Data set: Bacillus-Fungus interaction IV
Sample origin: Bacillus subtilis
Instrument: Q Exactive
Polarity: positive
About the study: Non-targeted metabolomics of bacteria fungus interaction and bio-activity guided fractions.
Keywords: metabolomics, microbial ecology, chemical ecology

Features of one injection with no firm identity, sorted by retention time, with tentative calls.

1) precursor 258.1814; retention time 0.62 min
    84.0809  31 C5H10N+
    89.1075  100 C4H13N2+
    98.0966  11 C6H12N+
    100.0395  3
    100.0758  1
    101.0236  2
    101.1072  2
    110.0714  6 C5H8N3+
    115.1230  3
    127.0866  1
    129.1024  5 C6H13N2O+
    130.0860  2
    140.0683  2
    154.0864  10 C8H12NO2+
    170.0813  58 C8H12NO3+
    172.0970  24 C8H14NO3+
    183.1130  6 C9H15N2O2+
    197.1284  3
    201.1235  34 C9H17N2O3+
    215.1393  72 C10H19N2O3+
    240.1420  1
    258.1815  39 C12H24N3O3+ (precursor)
Ion formula probably C12H24N3O3+.

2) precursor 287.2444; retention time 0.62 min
    84.0811  1
    86.0969  1
    99.0919  1
    100.0758  96 C5H10NO+
    110.0713  1
    112.1123  1
    116.0706  2
    126.0551  1
    129.1021  1
    171.1494  100 C9H19N2O+
    173.0919  3
    174.0956  4
    216.1417  1
    269.2334  6 C14H29N4O+
    287.2445  27 C14H31N4O2+ (precursor)
Likely N1,N12-Diacetylspermine, CC(=O)NCCCNCCCCNCCCNC(C)=O (C14H30N4O2, [M+H]+). Class: Carboximidic acids and derivatives.
Structure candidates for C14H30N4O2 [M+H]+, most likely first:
- N1,N12-Diacetylspermine, CC(=O)NCCCNCCCCNCCCNC(C)=O (0.72)
- not listed (0.28)

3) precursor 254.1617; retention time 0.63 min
    84.0809  2
    98.0601  2
    125.0711  4 C6H9N2O+
    166.1342  1
    167.1182  9 C9H15N2O+
    194.1290  16 C10H16N3O+
    195.1130  93 C10H15N2O2+
    212.1396  1
    226.0374  2
    237.1354  7 C11H17N4O2+
    254.1615  100 C11H20N5O2+ (precursor)
[M+H]+ of C11H19N5O2; a weak lead is Verpacamide A, NC(N)=NCCCC1NC(=O)C2CCCN2C1=O or something close to it. Class: Carboxylic acids and derivatives.
Structure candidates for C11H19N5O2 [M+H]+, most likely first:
- Verpacamide A, NC(N)=NCCCC1NC(=O)C2CCCN2C1=O (0.60)
- not listed (0.40)

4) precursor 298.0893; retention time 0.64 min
    83.0107  4 C2H4NaO2+
    84.0810  1
    87.8991  1
    110.0710  1
    113.0209  4 C3H6NaO3+
    129.0313  1
    136.0618  8
    136.0761  1
    137.0795  1
    148.0367  1
    152.0568  38
    166.0589  1
    166.0720  2 C5H12NO5+
    181.0983  1
    183.0848  1
    201.1235  1
    208.0583  11 C8H11NNaO4+
    226.0690  36 C8H13NNaO5+
    252.1062  2
    280.1306  1
    298.0899  100 C11H17NNaO7+ (precursor)
Likely formula C11H17NO7 ([M+Na]+, ion C11H17NNaO7+). This scan alone may not settle the call.
Structure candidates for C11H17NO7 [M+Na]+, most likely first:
- CC(O)=NC1C2OCC(O2)C(O)C1OC(C)C(=O)O (0.39)
- CC(=O)NC1C2COC(O2)C(O)C1OC(C)C(=O)O (0.04)
- not listed (0.57)

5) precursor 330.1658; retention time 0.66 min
    84.0446  5 C4H6NO+
    86.0966  7 C5H12N+
    88.0395  16 C3H6NO2+
    116.0707  10 C5H10NO2+
    118.0863  11 C5H12NO2+
    125.0709  10 C6H9N2O+
    141.1022  14 C7H13N2O+
    162.0766  7 C6H12NO4+
    167.0820  15 C8H11N2O2+
    169.0968  13 C8H13N2O2+
    185.0922  100 C8H13N2O3+
    196.0608  8 C9H10NO4+
    197.0925  4 C9H13N2O3+
    213.0873  49 C9H13N2O4+
    215.1393  92 C10H19N2O3+
    225.1235  18 C11H17N2O3+
    231.0980  7 C9H15N2O5+
    253.1188  11 C12H17N2O4+
    259.1295  35 C11H19N2O5+
    295.1292  22 C14H19N2O5+
    312.1555  10 C14H22N3O5+
    330.1617  45
Likely Asp-Pro-Val, CC(C)C(NC(=O)C1CCCN1C(=O)C(N)CC(=O)O)C(=O)O or a close isomer (C14H23N3O6, [M+H]+).
Structure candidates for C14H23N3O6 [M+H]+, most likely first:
- Asp-Pro-Val, CC(C)C(NC(=O)C1CCCN1C(=O)C(N)CC(=O)O)C(=O)O (0.74)
- not listed (0.26)

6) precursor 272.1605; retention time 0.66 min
    84.0447  4
    84.9598  4
    116.0705  9 C5H10NO2+
    118.0860  3
    127.0867  100 C6H11N2O+
    128.0711  3
    129.1026  4
    142.1235  2
    155.0816  75 C7H11N2O2+
    169.1335  5 C9H17N2O+
    173.0921  47 C7H13N2O3+
    175.1193  5
    181.0981  2
    192.9107  3
    197.1293  3
    215.1393  24 C10H19N2O3+
    220.9061  2
    226.1551  3
    227.1030  13 C10H15N2O4+
    255.1362  3
    266.9115  3
    272.1598  39 C12H22N3O4+ (precursor)
[M+H]+ of C12H21N3O4; a weak lead is Gly-Pro-Val, CC(C)C(NC(=O)C1CCCN1C(=O)CN)C(=O)O or something close to it.
Structure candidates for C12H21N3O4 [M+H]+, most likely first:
- Gly-Pro-Val, CC(C)C(NC(=O)C1CCCN1C(=O)CN)C(=O)O (0.54)
- not listed (0.46)

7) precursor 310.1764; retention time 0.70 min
    84.0447  2
    84.0809  3
    86.0964  2
    92.9639  1
    98.0602  15 C5H8NO+
    110.0713  2
    116.0707  17 C5H10NO2+
    120.0813  2
    126.0550  23 C6H8NO2+
    129.1026  2
    151.0844  3
    165.0558  1
    167.1178  5 C9H15N2O+
    173.0914  2
    193.0947  3
    195.1129  14 C10H15N2O2+
    211.1054  7
    213.1237  100 C10H17N2O3+
    264.1224  1
    310.1762  61 C15H24N3O4+ (precursor)
Likely Pro-Pro-Pro, O=C(O)C1CCCN1C(=O)C1CCCN1C(=O)C1CCCN1 or a close isomer (C15H23N3O4, [M+H]+).
Structure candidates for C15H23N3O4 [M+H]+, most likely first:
- Pro-Pro-Pro, O=C(O)C1CCCN1C(=O)C1CCCN1C(=O)C1CCCN1 (0.76)
- not listed (0.24)

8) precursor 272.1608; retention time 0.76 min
    84.0448  7 C4H6NO+
    84.9599  10
    110.0714  7 C5H8N3+
    114.1029  6 C5H12N3+
    116.0708  100 C5H10NO2+
    127.0867  83 C6H11N2O+
    129.1026  47 C6H13N2O+
    142.1234  7 C8H16NO+
    155.0818  99 C7H11N2O2+
    173.0918  31 C7H13N2O3+
    174.9006  9
    175.1198  8
    192.9109  14
    210.9225  10
    215.1393  23 C10H19N2O3+
    220.9062  10
    227.1031  8 C10H15N2O4+
    238.9167  10
    248.9006  13
    266.9109  21
    272.1604  52 C12H22N3O4+ (precursor)
[M+H]+ of C12H21N3O4; a weak lead is Gly-Pro-Val, CC(C)C(NC(=O)C1CCCN1C(=O)CN)C(=O)O or something close to it.
Structure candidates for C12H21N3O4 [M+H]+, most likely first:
- Gly-Pro-Val, CC(C)C(NC(=O)C1CCCN1C(=O)CN)C(=O)O (0.67)
- not listed (0.33)

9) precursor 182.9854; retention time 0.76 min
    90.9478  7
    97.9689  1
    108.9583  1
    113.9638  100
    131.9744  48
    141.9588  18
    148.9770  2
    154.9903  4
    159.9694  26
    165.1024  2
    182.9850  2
Reads as inorganic or metal-containing ion.

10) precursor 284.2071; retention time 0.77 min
    82.0264  3
    84.0446  5
    84.0810  6
    86.0966  13
    89.0598  66 C4H9O2+
    110.0713  15
    129.0658  4
    129.1023  6
    132.1021  11
    133.0862  56 C6H13O3+
    156.0765  5
    165.8424  5
    171.1467  4
    177.1122  11
    197.1284  23
    207.0744  12
    225.0840  9
    236.1033  5
    239.1493  100 C10H23O6+
    243.1340  11
    266.1125  4
    266.1608  6
Likely formula C12H26O6 ([M+NH4]+, ion C12H30NO6+).

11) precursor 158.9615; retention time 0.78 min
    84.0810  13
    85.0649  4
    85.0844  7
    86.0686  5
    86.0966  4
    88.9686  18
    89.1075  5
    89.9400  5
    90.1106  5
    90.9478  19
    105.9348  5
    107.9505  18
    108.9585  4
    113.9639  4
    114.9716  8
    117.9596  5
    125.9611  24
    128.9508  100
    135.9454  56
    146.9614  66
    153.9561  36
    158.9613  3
Reads as inorganic or metal-containing ion.

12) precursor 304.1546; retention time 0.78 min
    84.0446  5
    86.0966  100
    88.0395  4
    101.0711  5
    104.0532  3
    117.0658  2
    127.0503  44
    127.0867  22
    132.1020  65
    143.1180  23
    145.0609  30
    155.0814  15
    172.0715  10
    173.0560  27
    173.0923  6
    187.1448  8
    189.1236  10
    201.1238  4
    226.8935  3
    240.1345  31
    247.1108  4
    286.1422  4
Ion formula probably C17H22NO4+. This spectrum alone may not be enough to confirm it.

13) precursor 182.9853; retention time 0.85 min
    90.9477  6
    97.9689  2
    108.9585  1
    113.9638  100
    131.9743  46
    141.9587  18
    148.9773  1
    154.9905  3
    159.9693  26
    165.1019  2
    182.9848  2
Reads as inorganic or metal-containing ion.

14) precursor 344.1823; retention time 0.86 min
    81.0330  2
    84.0808  4
    86.0965  19 C5H12N+
    116.0707  9 C5H10NO2+
    118.0860  4 C5H12NO2+
    181.0974  3
    183.1122  5 C9H15N2O2+
    183.1495  11 C10H19N2O+
    199.1075  6 C9H15N2O3+
    211.1443  10 C11H19N2O2+
    215.1396  3
    216.1435  3
    227.1038  6 C10H15N2O4+
    229.1182  5 C10H17N2O4+
    231.0978  100 C9H15N2O5+
    245.1133  6 C10H17N2O5+
    303.0866  7
    344.1822  19 C15H26N3O6+ (precursor)
[M+H]+ of C15H25N3O6; a weak lead is Ile-Pro-Asp, CCC(C)C(N)C(=O)N1CCCC1C(=O)NC(CC(=O)O)C(=O)O or something close to it.
Structure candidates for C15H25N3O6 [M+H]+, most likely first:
- Ile-Pro-Asp, CCC(C)C(N)C(=O)N1CCCC1C(=O)NC(CC(=O)O)C(=O)O (0.16)
- Leu-Pro-Asp, CC(C)CC(N)C(=O)N1CCCC1C(=O)NC(CC(=O)O)C(=O)O (0.14)
- not listed (0.70)

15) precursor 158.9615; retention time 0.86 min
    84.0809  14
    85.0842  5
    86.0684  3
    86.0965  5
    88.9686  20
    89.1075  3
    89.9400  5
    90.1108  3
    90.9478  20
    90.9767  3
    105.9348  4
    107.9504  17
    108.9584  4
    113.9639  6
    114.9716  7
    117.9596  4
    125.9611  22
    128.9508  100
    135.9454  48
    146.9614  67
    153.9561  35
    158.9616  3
Reads as inorganic or metal-containing ion.
